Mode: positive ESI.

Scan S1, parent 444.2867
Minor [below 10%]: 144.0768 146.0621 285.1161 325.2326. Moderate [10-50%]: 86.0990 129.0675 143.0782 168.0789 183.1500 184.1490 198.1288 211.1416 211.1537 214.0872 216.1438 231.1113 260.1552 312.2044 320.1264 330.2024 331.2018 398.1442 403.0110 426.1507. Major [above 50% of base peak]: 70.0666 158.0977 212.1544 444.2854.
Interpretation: Low-mass fragments fit 158.0977 C11H12N+. Retention 6.9 min.

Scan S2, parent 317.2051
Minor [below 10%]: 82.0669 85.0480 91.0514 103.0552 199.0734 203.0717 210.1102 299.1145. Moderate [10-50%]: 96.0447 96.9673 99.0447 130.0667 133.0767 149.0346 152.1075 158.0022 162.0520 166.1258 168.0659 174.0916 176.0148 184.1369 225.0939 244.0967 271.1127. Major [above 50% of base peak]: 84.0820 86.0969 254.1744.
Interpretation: Low-mass fragments fit 103.0552 C8H7+, 86.0969 C5H12N+, 84.0820 C5H10N+. Retention 6.9 min.

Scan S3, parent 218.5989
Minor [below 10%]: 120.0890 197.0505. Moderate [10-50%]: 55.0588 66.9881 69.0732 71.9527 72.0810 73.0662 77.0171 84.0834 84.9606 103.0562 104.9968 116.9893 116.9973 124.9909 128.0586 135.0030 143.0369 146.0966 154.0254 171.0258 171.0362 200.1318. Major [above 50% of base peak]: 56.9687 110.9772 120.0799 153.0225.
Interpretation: Unassigned. Retention 6.9 min.

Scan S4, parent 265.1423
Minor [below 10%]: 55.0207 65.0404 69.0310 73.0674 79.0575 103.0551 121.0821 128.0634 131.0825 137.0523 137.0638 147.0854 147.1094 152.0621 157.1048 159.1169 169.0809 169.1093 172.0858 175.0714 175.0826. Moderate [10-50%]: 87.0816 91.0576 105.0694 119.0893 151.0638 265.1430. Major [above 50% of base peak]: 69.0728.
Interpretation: Best ion formula, uncertain: C15H21O4+. Much of the strong signal is not assigned to this ion. Retention 6.9 min.

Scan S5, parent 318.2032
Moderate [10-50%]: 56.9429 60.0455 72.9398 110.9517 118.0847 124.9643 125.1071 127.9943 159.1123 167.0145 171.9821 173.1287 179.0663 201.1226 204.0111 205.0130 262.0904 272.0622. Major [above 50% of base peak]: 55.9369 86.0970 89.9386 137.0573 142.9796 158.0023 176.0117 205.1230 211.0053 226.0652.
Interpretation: Best ion formula, uncertain: C14H28N3O5+. A better scan would help confirm this. Much of the strong signal is not assigned to this ion. Retention 6.9 min.

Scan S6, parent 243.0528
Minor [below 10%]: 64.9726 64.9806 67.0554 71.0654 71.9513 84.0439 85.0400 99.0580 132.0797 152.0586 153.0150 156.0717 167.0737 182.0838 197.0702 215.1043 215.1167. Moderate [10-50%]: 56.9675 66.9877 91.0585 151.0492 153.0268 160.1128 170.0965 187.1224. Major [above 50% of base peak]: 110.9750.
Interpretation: No annotation. Retention 6.9 min.

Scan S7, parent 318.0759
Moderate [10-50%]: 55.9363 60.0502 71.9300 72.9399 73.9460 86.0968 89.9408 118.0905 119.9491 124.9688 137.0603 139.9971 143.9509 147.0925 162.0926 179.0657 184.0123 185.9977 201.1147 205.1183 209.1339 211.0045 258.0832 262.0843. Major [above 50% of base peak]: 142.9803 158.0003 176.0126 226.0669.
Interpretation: Low-mass fragments fit 86.0968 C5H12N+. Retention 6.9 min.

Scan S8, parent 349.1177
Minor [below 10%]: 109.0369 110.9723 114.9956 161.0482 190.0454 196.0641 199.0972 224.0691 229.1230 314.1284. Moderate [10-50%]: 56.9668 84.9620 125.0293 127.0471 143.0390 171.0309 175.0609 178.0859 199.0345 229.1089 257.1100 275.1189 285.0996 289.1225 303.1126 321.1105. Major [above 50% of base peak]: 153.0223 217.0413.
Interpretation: Losses from the precursor: CH2O2 to 303.1126, C2H2O3 to 275.1189. Retention 6.9 min.

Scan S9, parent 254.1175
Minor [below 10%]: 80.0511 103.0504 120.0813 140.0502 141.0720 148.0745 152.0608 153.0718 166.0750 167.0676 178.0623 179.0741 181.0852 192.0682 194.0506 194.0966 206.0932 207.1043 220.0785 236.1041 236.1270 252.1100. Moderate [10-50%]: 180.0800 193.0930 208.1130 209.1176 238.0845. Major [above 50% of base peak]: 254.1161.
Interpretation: Likely formula C16H15NO2 ([M+H]+, ion C16H16NO2+). Retention 6.9 min.

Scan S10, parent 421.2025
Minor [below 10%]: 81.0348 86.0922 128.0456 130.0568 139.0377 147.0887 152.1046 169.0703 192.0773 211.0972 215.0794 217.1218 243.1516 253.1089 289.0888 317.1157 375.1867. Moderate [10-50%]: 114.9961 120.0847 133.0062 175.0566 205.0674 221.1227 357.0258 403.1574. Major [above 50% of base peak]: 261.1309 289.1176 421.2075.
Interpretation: Low-mass fragments fit 81.0348 C5H5O+. Retention 6.9 min.

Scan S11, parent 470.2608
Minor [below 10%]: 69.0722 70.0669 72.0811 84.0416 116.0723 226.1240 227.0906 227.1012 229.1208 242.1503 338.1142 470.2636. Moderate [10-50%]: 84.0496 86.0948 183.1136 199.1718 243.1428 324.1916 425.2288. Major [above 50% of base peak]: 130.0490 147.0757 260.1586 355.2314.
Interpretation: Likely formula C21H35N5O7 ([M+H]+, ion C21H36N5O7+). A better scan would help confirm this. Estimated probability 0.78. Retention 6.9 min.
Assigned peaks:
  470.2636 = C21H36N5O7+ precursor
  324.1916 = C16H26N3O4+
  242.1503 = C11H20N3O3+
  226.1240 = C15H16NO+
  183.1136 = C9H15N2O2+
  72.0811 = C4H10N+

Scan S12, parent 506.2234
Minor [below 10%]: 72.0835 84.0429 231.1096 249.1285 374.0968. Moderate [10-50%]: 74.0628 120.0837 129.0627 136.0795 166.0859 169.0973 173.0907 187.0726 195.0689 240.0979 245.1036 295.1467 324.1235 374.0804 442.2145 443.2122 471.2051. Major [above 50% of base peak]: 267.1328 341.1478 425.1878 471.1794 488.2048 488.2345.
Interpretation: Best ion formula, uncertain: C23H32N5O8+. Retention 6.9 min.

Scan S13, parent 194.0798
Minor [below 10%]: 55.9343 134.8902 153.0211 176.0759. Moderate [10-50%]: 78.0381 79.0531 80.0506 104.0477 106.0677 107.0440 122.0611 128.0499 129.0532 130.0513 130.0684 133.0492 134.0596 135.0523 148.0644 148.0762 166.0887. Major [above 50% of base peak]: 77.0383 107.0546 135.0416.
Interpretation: Best ion formula, uncertain: C10H12NO3+. Much of the strong signal is not assigned to this ion. Retention 6.9 min.

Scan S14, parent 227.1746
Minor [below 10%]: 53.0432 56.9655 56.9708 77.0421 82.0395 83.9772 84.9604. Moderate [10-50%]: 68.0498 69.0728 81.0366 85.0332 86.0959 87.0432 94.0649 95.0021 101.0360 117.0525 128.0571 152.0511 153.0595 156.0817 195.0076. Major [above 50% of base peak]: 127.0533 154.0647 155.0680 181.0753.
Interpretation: Best ion formula, uncertain: C12H23N2O2+. Much of the strong signal is not assigned to this ion. Retention 6.9 min.

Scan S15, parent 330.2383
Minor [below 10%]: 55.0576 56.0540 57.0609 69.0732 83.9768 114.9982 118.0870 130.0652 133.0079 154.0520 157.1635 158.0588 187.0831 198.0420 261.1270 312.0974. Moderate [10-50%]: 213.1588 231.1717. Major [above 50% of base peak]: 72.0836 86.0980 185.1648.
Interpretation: The ion is C16H32N3O4+. A better scan would help confirm this. Much of the strong signal is not assigned to this ion. Retention 6.9 min.

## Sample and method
Source given for the study: vinegar
Acquired on: Agilent 5977B,  TripleTOF5600
Sample: material: commercial vinegar
Project: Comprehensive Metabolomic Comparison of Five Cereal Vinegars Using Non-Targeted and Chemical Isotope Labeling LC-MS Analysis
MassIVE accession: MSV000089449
